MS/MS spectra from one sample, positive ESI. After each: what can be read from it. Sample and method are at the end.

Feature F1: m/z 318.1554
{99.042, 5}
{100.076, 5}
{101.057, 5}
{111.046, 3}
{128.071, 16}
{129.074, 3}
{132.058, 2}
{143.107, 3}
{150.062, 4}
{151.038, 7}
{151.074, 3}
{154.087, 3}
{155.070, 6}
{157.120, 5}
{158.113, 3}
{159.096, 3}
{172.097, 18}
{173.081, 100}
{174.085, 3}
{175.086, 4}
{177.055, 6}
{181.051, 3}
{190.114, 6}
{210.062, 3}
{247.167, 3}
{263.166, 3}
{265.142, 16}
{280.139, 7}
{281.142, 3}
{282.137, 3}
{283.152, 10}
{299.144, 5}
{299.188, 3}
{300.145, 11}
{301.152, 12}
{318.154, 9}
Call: Mass differences fit H2O to 300.145, C6H10O4 to 172.097. Low-mass fragments fit 128.071 C6H10NO2+, 100.076 C5H10NO+. RT 177 s.

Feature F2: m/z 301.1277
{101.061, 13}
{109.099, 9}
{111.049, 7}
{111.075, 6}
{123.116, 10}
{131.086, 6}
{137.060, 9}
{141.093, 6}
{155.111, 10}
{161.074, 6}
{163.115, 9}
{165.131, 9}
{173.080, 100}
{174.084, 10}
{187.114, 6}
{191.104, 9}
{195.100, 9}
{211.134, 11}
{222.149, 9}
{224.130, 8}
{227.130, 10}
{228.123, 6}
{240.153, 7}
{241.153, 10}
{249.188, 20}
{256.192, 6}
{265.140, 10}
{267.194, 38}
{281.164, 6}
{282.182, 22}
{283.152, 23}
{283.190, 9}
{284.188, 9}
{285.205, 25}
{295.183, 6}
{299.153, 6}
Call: Ion formula probably C14H21O7+. The call may need more than this one scan. RT 201 s.

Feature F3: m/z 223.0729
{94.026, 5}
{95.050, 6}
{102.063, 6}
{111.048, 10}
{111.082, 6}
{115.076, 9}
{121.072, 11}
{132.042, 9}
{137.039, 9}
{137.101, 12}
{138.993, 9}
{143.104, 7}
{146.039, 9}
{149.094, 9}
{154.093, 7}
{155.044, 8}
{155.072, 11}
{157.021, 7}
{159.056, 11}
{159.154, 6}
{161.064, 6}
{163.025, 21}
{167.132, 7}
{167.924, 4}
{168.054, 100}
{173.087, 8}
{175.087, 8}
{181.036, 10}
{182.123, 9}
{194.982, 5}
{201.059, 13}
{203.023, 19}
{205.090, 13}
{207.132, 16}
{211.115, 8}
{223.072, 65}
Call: Mass differences fit CH2O2 + H2O to 159.056. Low-mass fragments fit 115.076 C6H11O2+, 95.050 C6H7O+. RT 211 s.

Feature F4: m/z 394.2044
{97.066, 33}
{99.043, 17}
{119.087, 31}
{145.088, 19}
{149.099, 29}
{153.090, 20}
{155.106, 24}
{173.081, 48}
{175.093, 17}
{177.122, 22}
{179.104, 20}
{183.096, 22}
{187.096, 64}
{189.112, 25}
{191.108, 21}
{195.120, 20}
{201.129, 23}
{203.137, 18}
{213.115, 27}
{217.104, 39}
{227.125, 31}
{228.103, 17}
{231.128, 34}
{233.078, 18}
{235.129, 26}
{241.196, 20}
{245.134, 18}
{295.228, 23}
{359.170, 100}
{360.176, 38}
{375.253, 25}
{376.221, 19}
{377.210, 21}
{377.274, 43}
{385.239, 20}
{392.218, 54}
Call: Low-mass fragments fit 119.087 C9H11+, 97.066 C6H9O+. RT 222 s.

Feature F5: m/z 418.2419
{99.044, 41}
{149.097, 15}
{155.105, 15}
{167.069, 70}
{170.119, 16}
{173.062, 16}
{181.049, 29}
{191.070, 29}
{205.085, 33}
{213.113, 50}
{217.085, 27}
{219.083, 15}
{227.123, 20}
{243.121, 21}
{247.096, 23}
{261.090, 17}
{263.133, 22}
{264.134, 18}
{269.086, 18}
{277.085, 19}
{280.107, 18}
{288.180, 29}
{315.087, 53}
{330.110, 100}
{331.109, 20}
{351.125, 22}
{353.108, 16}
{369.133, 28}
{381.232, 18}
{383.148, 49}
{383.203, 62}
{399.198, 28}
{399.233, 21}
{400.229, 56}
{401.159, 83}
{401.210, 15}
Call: Composition C18H37NNaO8+; not identified further. This ion alone may not settle the call. RT 237 s.

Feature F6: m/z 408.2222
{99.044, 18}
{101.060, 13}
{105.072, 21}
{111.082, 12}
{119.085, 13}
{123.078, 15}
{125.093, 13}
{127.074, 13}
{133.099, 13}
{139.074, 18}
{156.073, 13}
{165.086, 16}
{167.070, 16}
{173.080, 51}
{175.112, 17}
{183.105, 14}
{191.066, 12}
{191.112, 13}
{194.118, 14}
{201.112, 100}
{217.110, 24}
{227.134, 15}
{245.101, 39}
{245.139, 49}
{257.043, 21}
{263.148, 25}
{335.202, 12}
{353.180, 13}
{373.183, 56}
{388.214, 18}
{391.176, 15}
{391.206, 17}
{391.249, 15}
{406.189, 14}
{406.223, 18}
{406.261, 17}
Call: Mass differences fit HF to 388.214, H2O + NH3 to 373.183. Low-mass fragments fit 119.085 C9H11+, 111.082 C7H11O+. RT 238 s.

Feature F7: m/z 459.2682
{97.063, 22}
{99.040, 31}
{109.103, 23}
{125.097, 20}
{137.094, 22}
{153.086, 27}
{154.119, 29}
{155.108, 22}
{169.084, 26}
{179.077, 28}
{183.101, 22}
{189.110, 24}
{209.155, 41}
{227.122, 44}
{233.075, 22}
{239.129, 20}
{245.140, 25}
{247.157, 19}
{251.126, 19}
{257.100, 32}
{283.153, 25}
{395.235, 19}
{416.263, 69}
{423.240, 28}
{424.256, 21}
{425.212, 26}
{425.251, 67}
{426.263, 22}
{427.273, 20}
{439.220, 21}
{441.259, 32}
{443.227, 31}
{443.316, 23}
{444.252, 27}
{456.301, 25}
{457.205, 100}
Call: Mass differences fit H2O to 441.259, HNCO to 416.263. Low-mass fragments fit 125.097 C8H13O+. RT 245 s.

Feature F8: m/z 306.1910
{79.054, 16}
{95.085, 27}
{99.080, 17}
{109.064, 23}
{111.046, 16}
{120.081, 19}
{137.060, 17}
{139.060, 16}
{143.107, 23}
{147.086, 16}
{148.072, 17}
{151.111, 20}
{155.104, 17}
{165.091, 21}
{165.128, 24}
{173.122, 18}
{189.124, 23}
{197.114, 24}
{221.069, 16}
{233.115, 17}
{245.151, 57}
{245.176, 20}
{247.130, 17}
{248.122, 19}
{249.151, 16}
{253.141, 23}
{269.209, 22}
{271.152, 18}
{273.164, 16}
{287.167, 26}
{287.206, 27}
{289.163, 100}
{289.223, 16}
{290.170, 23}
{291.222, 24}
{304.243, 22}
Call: Mass differences fit H2O + NH3 to 271.152. Low-mass fragments fit 165.128 C11H17O+, 120.081 C8H10N+, 79.054 C6H7+. Commonly read as 120.081 (phenylalanine immonium), though other structures fit. RT 247 s.

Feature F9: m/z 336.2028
{99.079, 5}
{101.059, 15} <C5H9O2+>
{107.083, 7}
{121.102, 7} <C9H13+>
{123.076, 7}
{127.074, 8}
{129.090, 100} <C7H13O2+>
{129.158, 7}
{130.093, 8}
{140.076, 5}
{149.097, 7} <C10H13O+ (loss of C5H17NO6)>
{155.072, 20} <C11H9N+•>
{161.094, 6}
{163.110, 5} <C11H15O+ (loss of C4H15NO6)>
{165.129, 7}
{173.080, 58} <C8H13O4+ (loss of C7H17NO3)>
{173.127, 6}
{191.127, 21} <C9H19O4+ (loss of C6H11NO3)>
{192.130, 6}
{205.129, 6}
{214.092, 7} <C6H16NO7+ (loss of C9H14)>
{217.105, 36} <C10H17O5+ (loss of C5H13NO2)>
{217.138, 8}
{222.075, 9}
{227.118, 5}
{276.114, 6}
{299.211, 8}
{301.169, 6}
{301.214, 7}
{319.179, 39}
{319.224, 6}
{320.181, 10}
{320.229, 7}
{334.178, 6}
{334.197, 5}
{334.242, 6}
Call: Ion formula probably C15H30NO7+. The call may need more than this one scan. RT 264 s.
Possible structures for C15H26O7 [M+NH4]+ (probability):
  5-[6-(4-hydroxybutoxy)-6-oxohexanoyl]oxypentanoic acid, O=C(O)CCCCOC(=O)CCCCC(=O)OCCCCO: 11%
  not listed: 89%

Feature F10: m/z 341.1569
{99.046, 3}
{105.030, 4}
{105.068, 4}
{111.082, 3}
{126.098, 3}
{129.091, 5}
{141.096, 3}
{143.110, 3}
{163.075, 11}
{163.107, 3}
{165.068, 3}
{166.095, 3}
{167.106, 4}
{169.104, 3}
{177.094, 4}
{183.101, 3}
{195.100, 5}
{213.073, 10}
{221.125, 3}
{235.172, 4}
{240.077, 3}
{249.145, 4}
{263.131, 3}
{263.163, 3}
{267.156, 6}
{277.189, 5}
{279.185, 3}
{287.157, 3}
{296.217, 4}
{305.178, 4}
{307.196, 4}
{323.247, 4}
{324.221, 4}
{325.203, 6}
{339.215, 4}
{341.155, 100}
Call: Mass differences fit C2H2O3 to 267.156, C6H10O4 to 195.100. Low-mass fragments fit 163.107 C6H15N2O3+. RT 265 s.

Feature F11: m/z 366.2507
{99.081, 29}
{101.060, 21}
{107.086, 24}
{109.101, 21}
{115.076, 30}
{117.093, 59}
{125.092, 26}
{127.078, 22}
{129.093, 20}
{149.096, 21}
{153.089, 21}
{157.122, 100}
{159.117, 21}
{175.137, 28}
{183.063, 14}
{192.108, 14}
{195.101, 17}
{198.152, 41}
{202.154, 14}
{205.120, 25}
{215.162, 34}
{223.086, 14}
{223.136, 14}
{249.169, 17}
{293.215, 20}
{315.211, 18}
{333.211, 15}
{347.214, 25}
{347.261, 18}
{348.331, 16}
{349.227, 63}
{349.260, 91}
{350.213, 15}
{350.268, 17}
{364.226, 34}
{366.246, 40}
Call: Ion formula probably C17H36NO7+. A better scan would help confirm this. RT 271 s.

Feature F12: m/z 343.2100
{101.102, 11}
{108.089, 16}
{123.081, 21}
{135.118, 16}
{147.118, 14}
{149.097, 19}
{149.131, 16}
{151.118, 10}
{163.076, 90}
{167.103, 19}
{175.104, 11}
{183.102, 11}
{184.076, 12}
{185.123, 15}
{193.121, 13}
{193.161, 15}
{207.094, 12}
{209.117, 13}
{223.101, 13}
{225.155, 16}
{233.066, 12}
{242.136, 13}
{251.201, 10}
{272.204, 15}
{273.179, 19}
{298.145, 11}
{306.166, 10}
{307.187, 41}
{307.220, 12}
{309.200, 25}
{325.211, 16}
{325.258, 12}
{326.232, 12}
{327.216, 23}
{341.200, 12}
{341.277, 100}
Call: Mass differences fit 2 H2O to 307.187. Low-mass fragments fit 135.118 C10H15+, 123.081 C8H11O+. RT 279 s.

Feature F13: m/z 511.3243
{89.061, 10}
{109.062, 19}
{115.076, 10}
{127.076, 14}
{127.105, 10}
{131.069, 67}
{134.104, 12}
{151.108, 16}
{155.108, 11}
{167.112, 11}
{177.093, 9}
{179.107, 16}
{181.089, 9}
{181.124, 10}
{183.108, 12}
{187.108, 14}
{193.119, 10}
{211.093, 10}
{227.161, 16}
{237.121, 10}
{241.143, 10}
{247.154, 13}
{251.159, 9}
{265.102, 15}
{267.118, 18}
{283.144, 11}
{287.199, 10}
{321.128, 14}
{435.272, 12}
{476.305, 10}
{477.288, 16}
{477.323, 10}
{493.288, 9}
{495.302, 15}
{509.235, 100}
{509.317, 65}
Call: Low-mass fragments fit 127.076 C7H11O2+, 115.076 C6H11O2+. RT 281 s.

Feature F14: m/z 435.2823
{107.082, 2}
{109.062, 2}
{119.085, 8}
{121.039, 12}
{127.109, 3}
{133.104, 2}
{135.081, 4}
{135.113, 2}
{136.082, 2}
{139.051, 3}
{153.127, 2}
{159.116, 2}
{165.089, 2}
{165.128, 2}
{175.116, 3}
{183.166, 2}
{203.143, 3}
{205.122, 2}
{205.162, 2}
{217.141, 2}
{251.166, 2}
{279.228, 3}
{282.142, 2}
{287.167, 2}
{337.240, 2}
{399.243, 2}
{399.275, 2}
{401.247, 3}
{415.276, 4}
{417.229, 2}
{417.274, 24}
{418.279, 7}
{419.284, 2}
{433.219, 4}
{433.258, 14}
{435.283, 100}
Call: Mass differences fit H2O to 417.274, HF to 415.276. Low-mass fragments fit 135.081 C9H11O+, 119.085 C9H11+. RT 326 s.

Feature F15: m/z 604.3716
{97.101, 12} <C7H13+>
{125.097, 7} <C8H13O+>
{153.092, 6} <C9H13O2+>
{155.104, 9}
{171.101, 14} <C9H15O3+>
{173.119, 8}
{189.112, 25} <C9H17O4+>
{227.128, 100} <C12H19O4+>
{228.131, 21}
{245.138, 13} <C12H21O5+>
{337.105, 39}
{338.105, 9}
{381.226, 7} <C21H33O6+>
{382.232, 6}
{387.240, 11} <C20H35O7+>
{397.220, 33} <C21H33O7+>
{398.225, 10}
{399.237, 73} <C21H35O7+>
{400.239, 20}
{401.244, 7}
{415.233, 48} <C21H35O8+ (loss of C9H19NO3)>
{416.236, 13}
{427.245, 7}
{443.259, 7}
{551.321, 18} <C30H47O9+ (loss of 2 H2O + NH3)>
{567.351, 16}
{569.332, 57} <C30H49O10+ (loss of H2O + NH3)>
{570.332, 20}
{571.349, 6}
{585.326, 7}
{585.371, 15}
{586.367, 7}
{587.342, 17} <C30H51O11+ (loss of NH3)>
{588.331, 6}
{601.369, 8}
{602.373, 16}
Call: Ion formula probably C30H54NO11+. RT 348 s.

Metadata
Organism listed for the study: Homo sapiens
Instrument: maXis
Preparation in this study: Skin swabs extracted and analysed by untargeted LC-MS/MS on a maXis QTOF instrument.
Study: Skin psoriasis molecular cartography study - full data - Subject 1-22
Tags: Skin, Psoriasis
